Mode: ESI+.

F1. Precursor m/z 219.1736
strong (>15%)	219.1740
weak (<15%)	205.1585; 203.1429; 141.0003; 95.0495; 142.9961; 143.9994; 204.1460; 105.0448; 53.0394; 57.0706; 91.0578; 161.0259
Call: Tentative composition C15H23O+. Confidence 0.69. It comes off at 1 s. Energy setting: 30.
Peak formulas, by exact mass: m/z 53.0394 C4H5+; m/z 57.0706 C4H9+; m/z 95.0495 C6H7O+; m/z 203.1429 C14H19O+ (CH4 lost); m/z 205.1585 C14H21O+ (CH2 lost); m/z 219.1740 precursor

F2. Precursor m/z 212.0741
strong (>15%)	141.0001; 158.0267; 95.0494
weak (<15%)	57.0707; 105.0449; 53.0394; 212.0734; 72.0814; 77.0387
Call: C10H14NO2S+; most likely C10H13NO2S as [M+H]+. No structure assigned. Likely class: Benzene and substituted derivatives. Confidence 0.78. It comes off at 11 s. Energy setting: 30.
Peak formulas, by exact mass: m/z 53.0394 C4H5+; m/z 57.0707 C4H9+; m/z 95.0494 C6H7O+; m/z 141.0001 C6H5O2S+ (C4H9N lost); m/z 158.0267 C6H8NO2S+ (C4H6 lost); m/z 212.0734 precursor

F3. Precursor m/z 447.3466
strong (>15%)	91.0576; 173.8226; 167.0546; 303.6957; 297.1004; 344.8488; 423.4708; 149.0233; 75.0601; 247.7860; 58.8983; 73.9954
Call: Tentative composition C28H47O4+. Much of the strong signal is not assigned to this ion. It comes off at 22 s. Energy setting: 30.

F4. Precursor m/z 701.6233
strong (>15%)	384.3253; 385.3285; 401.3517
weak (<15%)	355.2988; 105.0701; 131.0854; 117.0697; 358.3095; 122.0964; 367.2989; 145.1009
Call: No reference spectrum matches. No confident formula. Low-mass fragments fit 131.0854 C10H11+, 117.0697 C9H9+, 105.0701 C8H9+. It comes off at 62 s. Energy setting: 30.

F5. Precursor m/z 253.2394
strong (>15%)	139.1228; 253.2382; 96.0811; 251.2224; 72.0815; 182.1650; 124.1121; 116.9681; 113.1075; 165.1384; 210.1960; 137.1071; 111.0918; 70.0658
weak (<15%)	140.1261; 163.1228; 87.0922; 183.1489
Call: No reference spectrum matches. No confident formula. Low-mass fragments fit 165.1384 C10H17N2+, 139.1228 C8H15N2+, 137.1071 C8H13N2+, 124.1121 C8H14N+, 113.1075 C6H13N2+, 111.0918 C6H11N2+, 96.0811 C6H10N+, 87.0922 C4H11N2+, 72.0815 C4H10N+, 70.0658 C4H8N+. Possible markers: 70.0658 (proline immonium). It comes off at 62 s. Energy setting: 30.

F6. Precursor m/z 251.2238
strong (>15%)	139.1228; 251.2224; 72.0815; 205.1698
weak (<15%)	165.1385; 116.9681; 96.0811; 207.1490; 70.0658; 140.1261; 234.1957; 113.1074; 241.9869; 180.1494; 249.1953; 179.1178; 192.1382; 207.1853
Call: Tentative composition C14H27N4+. This ion alone may not settle the call. Confidence 0.68. It comes off at 63 s. Energy setting: 30.
Peak formulas, by exact mass: m/z 70.0658 C4H8N+; m/z 72.0815 C4H10N+; m/z 96.0811 C6H10N+; m/z 113.1074 C6H13N2+; m/z 139.1228 C8H15N2+; m/z 165.1385 C10H17N2+ (C4H10N2 lost); m/z 180.1494 C10H18N3+ (C4H9N lost); m/z 205.1698 C13H21N2+ (CH6N2 lost); m/z 207.1853 C13H23N2+ (CH4N2 lost); m/z 251.2224 precursor

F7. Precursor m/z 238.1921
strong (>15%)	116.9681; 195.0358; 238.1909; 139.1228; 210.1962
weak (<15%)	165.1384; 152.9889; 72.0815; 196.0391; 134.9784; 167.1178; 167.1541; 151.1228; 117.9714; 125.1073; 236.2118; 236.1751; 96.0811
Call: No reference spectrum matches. No confident formula. Low-mass fragments fit 167.1541 C10H19N2+, 165.1384 C10H17N2+, 139.1228 C8H15N2+, 72.0815 C4H10N+. It comes off at 63 s. Energy setting: 30.

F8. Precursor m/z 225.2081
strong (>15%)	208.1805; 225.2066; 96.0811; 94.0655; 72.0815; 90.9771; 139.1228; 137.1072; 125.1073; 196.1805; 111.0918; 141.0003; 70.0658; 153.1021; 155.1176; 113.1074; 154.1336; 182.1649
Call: Tentative composition C12H25N4+. This spectrum alone may not be enough to confirm it. Confidence 0.77. It comes off at 63 s. Energy setting: 30.
Peak formulas, by exact mass: m/z 70.0658 C4H8N+; m/z 72.0815 C4H10N+; m/z 94.0655 C6H8N+; m/z 96.0811 C6H10N+; m/z 111.0918 C6H11N2+; m/z 113.1074 C6H13N2+; m/z 125.1073 C7H13N2+; m/z 137.1072 C8H13N2+ (C4H12N2 lost); m/z 139.1228 C8H15N2+ (C4H10N2 lost); m/z 154.1336 C8H16N3+ (C4H9N lost); m/z 182.1649 C10H20N3+ (C2H5N lost); m/z 196.1805 C11H22N3+ (CH3N lost); m/z 208.1805 C12H22N3+ (NH3 lost); m/z 225.2066 precursor
Ranked candidates for C12H24N4 [M+H]+: CC1CC2NC(C)NC3NC(C)CC(N1)C23 10%; 5,12-dimethyl-1,4,8,11-tetrazacyclotetradeca-4,11-diene, CC1=NCCNCCC(C)=NCCNCC1 8%; CC1CC2NC(C)CC3NC(C)CC(N1)N32 3%; not listed 79%

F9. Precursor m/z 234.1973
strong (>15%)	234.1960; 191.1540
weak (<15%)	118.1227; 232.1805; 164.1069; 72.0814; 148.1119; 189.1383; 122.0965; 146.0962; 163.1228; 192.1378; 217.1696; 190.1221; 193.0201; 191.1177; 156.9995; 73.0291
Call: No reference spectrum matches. No confident formula. Low-mass fragments fit 163.1228 C10H15N2+, 148.1119 C10H14N+, 146.0962 C10H12N+, 122.0965 C8H12N+, 72.0814 C4H10N+. It comes off at 63 s. Energy setting: 30.

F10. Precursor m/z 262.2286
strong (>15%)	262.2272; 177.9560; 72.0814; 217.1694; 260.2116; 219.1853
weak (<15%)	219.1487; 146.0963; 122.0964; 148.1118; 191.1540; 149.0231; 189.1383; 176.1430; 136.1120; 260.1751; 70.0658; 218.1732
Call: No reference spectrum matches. No confident formula. Low-mass fragments fit 148.1118 C10H14N+, 146.0963 C10H12N+, 136.1120 C9H14N+, 122.0964 C8H12N+, 72.0814 C4H10N+, 70.0658 C4H8N+. Possible markers: 70.0658 (proline immonium). It comes off at 63 s. Energy setting: 30.

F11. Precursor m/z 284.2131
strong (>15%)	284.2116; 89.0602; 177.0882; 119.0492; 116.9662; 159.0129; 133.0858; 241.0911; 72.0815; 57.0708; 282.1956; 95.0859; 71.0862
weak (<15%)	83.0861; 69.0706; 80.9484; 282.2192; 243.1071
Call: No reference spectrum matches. No confident formula. Low-mass fragments fit 95.0859 C7H11+, 83.0861 C6H11+, 72.0815 C4H10N+, 71.0862 C5H11+, 69.0706 C5H9+. The spectrum may be mixed. It comes off at 64 s. Energy setting: 30.

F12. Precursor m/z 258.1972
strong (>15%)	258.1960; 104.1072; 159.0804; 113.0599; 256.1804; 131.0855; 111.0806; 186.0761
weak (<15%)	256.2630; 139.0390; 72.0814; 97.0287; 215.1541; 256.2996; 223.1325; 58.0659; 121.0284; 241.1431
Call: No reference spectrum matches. No confident formula. Low-mass fragments fit 131.0855 C10H11+, 72.0814 C4H10N+. It comes off at 64 s. Energy setting: 30.

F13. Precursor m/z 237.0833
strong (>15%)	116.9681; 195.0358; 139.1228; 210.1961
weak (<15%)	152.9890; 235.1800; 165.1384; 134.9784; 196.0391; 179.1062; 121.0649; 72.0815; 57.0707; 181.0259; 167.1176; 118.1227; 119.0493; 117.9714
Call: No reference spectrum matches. No confident formula. Neutral losses: C3H6 to 195.0358. It comes off at 64 s. Energy setting: 30.

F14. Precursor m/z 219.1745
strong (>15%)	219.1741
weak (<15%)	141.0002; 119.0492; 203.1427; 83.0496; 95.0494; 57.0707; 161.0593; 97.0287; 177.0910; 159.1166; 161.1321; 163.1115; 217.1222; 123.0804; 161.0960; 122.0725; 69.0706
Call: Tentative composition C15H23O+. Confidence 0.86. It comes off at 64 s. Energy setting: 30.
Peak formulas, by exact mass: m/z 57.0707 C4H9+; m/z 69.0706 C5H9+; m/z 83.0496 C5H7O+; m/z 95.0494 C6H7O+; m/z 119.0492 C8H7O+; m/z 122.0725 C8H10O+•; m/z 123.0804 C8H11O+ (C7H12 lost); m/z 159.1166 C12H15+ (C3H8O lost); m/z 161.0960 C11H13O+ (C4H10 lost); m/z 161.1321 C12H17+ (C3H6O lost); m/z 163.1115 C11H15O+ (C4H8 lost); m/z 203.1427 C14H19O+ (CH4 lost); m/z 219.1741 precursor

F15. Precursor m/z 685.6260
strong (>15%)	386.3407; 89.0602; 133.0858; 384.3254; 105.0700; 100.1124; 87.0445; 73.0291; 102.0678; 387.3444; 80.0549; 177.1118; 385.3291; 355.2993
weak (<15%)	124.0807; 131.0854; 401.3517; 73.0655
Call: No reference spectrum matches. No confident formula. Low-mass fragments fit 133.0858 C6H13O3+, 131.0854 C10H11+, 105.0700 C8H9+, 100.1124 C6H14N+, 89.0602 C4H9O2+, 87.0445 C4H7O2+, 73.0655 C4H9O+, 73.0291 C3H5O2+. Possible markers: 133.0858 (polyethylene glycol unit), 89.0602 (polyethylene glycol unit). It comes off at 64 s. Energy setting: 30.

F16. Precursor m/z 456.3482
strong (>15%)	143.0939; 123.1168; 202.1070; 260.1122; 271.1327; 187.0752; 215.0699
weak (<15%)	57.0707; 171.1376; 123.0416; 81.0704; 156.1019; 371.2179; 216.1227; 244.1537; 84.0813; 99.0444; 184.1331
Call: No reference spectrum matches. Ranked ion formulas (unconfirmed): C29H46NO3+ (56% of fragment height). Low-mass fragments fit 156.1019 C8H14NO2+, 99.0444 C5H7O2+, 84.0813 C5H10N+, 81.0704 C6H9+. It comes off at 64 s. Energy setting: 30.

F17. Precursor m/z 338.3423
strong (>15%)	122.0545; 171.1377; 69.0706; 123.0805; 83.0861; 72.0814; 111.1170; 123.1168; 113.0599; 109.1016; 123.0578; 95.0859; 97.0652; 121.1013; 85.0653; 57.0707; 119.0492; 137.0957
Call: Tentative composition C22H44NO+. Confidence 0.86. It comes off at 64 s. Energy setting: 30.
Peak formulas, by exact mass: m/z 57.0707 C4H9+; m/z 69.0706 C5H9+; m/z 72.0814 C4H10N+; m/z 83.0861 C6H11+; m/z 85.0653 C5H9O+; m/z 95.0859 C7H11+; m/z 97.0652 C6H9O+; m/z 109.1016 C8H13+; m/z 111.1170 C8H15+; m/z 121.1013 C9H13+; m/z 123.0805 C8H11O+; m/z 137.0957 C9H13O+

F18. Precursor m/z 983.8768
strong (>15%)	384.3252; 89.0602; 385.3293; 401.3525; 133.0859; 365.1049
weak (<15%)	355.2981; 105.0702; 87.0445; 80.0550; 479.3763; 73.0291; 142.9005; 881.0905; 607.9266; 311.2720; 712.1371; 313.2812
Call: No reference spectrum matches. No confident formula. Low-mass fragments fit 133.0859 C6H13O3+, 105.0702 C8H9+, 89.0602 C4H9O2+, 87.0445 C4H7O2+, 73.0291 C3H5O2+. Possible markers: 133.0859 (polyethylene glycol unit), 89.0602 (polyethylene glycol unit). It comes off at 65 s. Energy setting: 30.

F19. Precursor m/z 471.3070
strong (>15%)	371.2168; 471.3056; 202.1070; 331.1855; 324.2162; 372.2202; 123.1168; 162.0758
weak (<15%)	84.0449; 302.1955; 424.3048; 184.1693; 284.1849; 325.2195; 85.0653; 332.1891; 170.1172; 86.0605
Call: Tentative composition C24H43N2O7+. A better scan would help confirm this. It comes off at 66 s. Energy setting: 30.

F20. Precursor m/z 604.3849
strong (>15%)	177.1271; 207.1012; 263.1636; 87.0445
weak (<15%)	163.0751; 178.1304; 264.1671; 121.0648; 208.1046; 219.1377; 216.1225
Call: Likely Cc1cc(CCC(=O)OCCOCCOCCOC(=O)CCc2cc(C)c(O)c(C(C)(C)C)c2)cc(C(C)(C)C)c1O (C34H50O8, [M+NH4]+). Likely class: Benzene and substituted derivatives. Confidence 0.85. It comes off at 66 s. Energy setting: 30.
Peak formulas, by exact mass: m/z 87.0445 C4H7O2+; m/z 121.0648 C8H9O+; m/z 163.0751 C10H11O2+; m/z 177.1271 C12H17O+; m/z 207.1012 C12H15O3+; m/z 219.1377 C14H19O2+
Ranked candidates for C34H50O8 [M+NH4]+: Cc1cc(CCC(=O)OCCOCCOCCOC(=O)CCc2cc(C)c(O)c(C(C)(C)C)c2)cc(C(C)(C)C)c1O 85%; not listed 15%

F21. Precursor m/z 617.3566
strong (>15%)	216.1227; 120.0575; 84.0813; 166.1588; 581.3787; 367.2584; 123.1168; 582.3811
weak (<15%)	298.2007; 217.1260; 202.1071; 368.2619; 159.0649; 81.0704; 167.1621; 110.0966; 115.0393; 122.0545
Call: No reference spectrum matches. No confident formula. Low-mass fragments fit 166.1588 C11H20N+, 115.0393 C5H7O3+, 110.0966 C7H12N+, 84.0813 C5H10N+, 81.0704 C6H9+. Possible markers: 84.0813 (lysine or pipecolate immonium). It comes off at 66 s. Energy setting: 30.

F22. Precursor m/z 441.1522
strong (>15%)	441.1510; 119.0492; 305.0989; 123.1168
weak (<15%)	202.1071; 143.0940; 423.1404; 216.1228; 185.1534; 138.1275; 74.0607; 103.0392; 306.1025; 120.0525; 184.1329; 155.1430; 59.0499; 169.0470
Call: Tentative composition C22H26NaO8+. Confidence 0.57. It comes off at 66 s. Energy setting: 30.
Peak formulas, by exact mass: m/z 59.0499 C3H7O+; m/z 103.0392 C4H7O3+; m/z 119.0492 C8H7O+; m/z 155.1430 C10H19O+; m/z 169.0470 C6H10NaO4+; m/z 185.1534 C11H21O2+; m/z 441.1510 precursor

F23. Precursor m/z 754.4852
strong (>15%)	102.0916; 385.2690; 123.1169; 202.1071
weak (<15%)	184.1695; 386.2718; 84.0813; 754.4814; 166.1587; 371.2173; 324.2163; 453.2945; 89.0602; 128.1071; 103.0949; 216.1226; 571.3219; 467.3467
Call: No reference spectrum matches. No confident formula. Low-mass fragments fit 166.1587 C11H20N+, 102.0916 C5H12NO+, 89.0602 C4H9O2+, 84.0813 C5H10N+. It comes off at 67 s. Energy setting: 30.

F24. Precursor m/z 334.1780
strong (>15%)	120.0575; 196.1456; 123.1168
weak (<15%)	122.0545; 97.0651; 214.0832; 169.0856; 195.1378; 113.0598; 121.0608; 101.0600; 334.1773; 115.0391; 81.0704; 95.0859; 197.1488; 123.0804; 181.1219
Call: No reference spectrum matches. Ranked ion formulas (unconfirmed): C15H29NO5P+ (83% of fragment height); C16H29ClNO4+ (79% of fragment height). Low-mass fragments fit 113.0598 C6H9O2+, 101.0600 C5H9O2+, 97.0651 C6H9O+. It comes off at 67 s. Energy setting: 30.

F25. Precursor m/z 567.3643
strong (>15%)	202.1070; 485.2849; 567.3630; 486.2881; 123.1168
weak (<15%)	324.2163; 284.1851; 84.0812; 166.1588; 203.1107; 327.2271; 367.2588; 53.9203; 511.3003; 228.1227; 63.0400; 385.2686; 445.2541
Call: C30H51N2O8+; most likely C30H50N2O8 as [M+H]+. No structure assigned. Confidence 0.88. It comes off at 67 s. Energy setting: 30.
Peak formulas, by exact mass: m/z 84.0812 C5H10N+; m/z 166.1588 C11H20N+; m/z 202.1070 C9H16NO4+; m/z 228.1227 C11H18NO4+; m/z 367.2588 C20H35N2O4+; m/z 445.2541 C21H37N2O8+; m/z 485.2849 C24H41N2O8+ (C6H10 lost); m/z 567.3630 precursor

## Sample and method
Sample origin: Cricetulus griseus
Mass spectrometer: Thermo Q Exactive Orbitrap
Extract: acidified chloroform/methanol (1:2)
Material: Golgi membrane from CHO cells
Sample metadata: Golgi membrane sample; chromatography: Reversed phase; ACQUITY BEH C8 column (2.1 × 100 mm, 1.7 µm)
Dataset: Analysis of short chain phosphatidylcholine (PC) on the Golgi membrane
